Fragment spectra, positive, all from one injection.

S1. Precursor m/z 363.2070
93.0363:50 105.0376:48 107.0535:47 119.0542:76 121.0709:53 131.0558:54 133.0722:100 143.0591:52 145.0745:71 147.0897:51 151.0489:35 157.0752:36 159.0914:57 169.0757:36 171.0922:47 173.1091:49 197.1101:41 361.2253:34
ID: Not annotated. It comes off at 240 s.

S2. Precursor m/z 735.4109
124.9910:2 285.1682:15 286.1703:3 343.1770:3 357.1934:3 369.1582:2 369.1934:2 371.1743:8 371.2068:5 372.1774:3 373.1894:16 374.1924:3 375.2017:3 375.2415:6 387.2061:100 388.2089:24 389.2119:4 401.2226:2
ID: Ranked ion formulas (unconfirmed): C35H63N2O12S+ (score 0.23, explains 97%). It comes off at 234 s.

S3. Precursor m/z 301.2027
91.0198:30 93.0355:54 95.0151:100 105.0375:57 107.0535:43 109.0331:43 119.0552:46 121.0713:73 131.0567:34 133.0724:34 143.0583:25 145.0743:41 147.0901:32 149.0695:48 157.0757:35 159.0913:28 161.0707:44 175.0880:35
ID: Small ions: 157.0757 C10H9N2+. It comes off at 199 s.

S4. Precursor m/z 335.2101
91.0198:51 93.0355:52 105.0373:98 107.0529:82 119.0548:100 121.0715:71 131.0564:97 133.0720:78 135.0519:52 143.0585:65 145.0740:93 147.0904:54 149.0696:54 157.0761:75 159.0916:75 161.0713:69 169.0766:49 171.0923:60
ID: Small ions: 169.0766 C11H9N2+, 157.0761 C10H9N2+. It comes off at 218 s.

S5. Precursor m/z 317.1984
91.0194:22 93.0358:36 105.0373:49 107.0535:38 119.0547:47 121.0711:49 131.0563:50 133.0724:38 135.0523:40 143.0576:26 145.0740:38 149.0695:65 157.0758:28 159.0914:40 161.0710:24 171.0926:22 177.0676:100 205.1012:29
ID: Small ions: 157.0758 C10H9N2+. It comes off at 209 s.

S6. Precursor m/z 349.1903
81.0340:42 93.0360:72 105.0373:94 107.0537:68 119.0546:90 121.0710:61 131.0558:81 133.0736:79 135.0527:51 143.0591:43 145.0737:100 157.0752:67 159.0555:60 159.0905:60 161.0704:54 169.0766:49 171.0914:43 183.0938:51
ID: Small ions: 169.0766 C11H9N2+, 81.0340 C5H5O+. It comes off at 239 s.

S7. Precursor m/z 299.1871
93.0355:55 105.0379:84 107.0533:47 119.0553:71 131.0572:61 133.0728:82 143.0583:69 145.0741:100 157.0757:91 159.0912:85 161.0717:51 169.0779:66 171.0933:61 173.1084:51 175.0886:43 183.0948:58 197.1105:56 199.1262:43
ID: Small ions: 157.0757 C10H9N2+. It comes off at 211 s.

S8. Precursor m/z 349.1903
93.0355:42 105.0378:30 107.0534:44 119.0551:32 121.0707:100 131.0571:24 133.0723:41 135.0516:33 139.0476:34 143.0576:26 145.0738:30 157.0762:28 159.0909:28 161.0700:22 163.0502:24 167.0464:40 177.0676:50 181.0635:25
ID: Small ions: 157.0762 C10H9N2+. It comes off at 208 s.

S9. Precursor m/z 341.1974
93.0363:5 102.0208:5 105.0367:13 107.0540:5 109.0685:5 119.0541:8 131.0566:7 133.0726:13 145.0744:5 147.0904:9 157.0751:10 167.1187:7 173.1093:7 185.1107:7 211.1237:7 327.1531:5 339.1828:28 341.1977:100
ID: Unknown. It comes off at 227 s.

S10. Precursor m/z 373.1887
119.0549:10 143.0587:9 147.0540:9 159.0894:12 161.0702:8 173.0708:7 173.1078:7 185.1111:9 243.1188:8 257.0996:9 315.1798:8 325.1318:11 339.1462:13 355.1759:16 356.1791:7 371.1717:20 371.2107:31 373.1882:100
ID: Unknown. It comes off at 224 s.

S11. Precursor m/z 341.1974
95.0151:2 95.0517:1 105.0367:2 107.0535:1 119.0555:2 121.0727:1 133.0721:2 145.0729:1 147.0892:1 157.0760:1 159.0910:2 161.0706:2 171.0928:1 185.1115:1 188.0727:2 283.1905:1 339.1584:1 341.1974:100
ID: Small ions: 157.0760 C10H9N2+. It comes off at 198 s.

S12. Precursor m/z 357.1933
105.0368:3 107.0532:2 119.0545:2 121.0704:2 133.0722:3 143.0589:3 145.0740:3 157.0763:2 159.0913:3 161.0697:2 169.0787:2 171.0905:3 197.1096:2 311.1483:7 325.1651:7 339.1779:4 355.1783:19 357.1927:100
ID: Small ions: 157.0763 C10H9N2+. It comes off at 209 s.

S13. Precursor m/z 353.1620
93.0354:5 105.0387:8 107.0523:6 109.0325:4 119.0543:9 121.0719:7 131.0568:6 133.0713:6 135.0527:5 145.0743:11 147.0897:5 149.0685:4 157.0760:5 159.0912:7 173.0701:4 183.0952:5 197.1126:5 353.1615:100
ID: Small ions: 157.0760 C10H9N2+. It comes off at 183 s.

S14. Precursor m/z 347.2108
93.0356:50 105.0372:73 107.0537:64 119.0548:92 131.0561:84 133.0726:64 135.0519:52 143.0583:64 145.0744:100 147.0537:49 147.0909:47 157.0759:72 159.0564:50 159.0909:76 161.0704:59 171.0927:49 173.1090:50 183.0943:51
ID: Small ions: 157.0759 C10H9N2+. It comes off at 235 s.

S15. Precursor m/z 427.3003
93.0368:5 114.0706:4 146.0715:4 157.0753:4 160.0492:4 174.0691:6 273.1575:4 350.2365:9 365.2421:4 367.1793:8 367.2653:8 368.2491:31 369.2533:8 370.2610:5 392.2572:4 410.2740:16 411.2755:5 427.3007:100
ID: Precursor loses NH3 to 410.2740. Small ions: 146.0715 C8H8N3+. It comes off at 203 s.

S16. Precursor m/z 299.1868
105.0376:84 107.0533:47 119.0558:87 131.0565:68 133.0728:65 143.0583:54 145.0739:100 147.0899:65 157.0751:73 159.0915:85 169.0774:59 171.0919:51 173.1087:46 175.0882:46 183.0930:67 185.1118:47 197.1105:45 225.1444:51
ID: Unknown. It comes off at 190 s.

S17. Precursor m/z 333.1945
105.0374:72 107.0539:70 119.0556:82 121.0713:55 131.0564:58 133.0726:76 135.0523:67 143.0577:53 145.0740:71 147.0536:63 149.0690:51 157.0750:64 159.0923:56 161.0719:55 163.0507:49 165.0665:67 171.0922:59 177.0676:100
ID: No annotation. It comes off at 232 s.

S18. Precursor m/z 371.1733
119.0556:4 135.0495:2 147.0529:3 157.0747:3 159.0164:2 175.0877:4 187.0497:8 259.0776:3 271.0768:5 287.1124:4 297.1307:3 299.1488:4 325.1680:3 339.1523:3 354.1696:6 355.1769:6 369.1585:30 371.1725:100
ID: Unknown. It comes off at 198 s.

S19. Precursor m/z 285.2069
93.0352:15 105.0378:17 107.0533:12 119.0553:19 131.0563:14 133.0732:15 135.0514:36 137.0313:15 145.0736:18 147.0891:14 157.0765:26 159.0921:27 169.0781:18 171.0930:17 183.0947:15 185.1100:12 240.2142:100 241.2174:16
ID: Small ions: 157.0765 C10H9N2+. It comes off at 226 s.

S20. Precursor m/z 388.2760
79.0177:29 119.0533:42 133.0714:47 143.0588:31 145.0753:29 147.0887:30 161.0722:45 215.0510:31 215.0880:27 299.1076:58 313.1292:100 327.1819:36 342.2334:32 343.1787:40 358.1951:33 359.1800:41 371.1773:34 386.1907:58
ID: Precursor loses C2H6O to 342.2334. Small ions: 79.0177 C5H3O+. It comes off at 197 s.

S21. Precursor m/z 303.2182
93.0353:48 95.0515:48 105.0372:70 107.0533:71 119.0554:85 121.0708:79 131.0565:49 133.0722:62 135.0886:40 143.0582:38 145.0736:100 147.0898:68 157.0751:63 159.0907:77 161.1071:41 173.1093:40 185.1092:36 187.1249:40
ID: Small ions: 161.1071 C10H13N2+. It comes off at 242 s.

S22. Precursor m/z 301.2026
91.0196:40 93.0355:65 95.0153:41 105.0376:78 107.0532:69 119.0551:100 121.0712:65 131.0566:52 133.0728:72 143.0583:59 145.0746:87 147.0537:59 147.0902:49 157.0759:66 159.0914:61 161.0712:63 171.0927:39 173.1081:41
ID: Small ions: 157.0759 C10H9N2+. It comes off at 226 s.

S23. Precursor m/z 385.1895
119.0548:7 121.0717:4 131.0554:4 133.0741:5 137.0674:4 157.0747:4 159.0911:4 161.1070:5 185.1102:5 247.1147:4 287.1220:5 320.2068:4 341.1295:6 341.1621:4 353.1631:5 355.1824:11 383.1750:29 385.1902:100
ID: Precursor loses CH4O to 353.1631. Small ions: 161.1070 C10H13N2+. It comes off at 218 s.

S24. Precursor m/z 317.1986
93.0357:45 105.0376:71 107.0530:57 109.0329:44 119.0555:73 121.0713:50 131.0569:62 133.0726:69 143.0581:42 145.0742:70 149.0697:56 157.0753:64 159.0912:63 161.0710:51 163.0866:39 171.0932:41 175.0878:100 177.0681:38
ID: Unassigned. It comes off at 230 s.

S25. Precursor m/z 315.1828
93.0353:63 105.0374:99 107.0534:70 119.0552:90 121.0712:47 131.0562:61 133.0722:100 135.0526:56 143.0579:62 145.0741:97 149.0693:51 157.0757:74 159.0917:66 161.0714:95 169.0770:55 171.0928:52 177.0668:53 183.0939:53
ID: Small ions: 157.0757 C10H9N2+. It comes off at 241 s.

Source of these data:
Source: Sarcophyton glaucum
Acquired on: maXis
Setting: Turtle Cove
Material: soft coral crude extract
Strain: S. glaucum clade D
Latitude and longitude as deposited: 7.08 N, 134.26 E
Extract: dichloromethane-methanol (1:1)
Method: C18 reverse phase, ESI positive, maXis
Dataset: Sarcophyton coral samples from Palau
Accession: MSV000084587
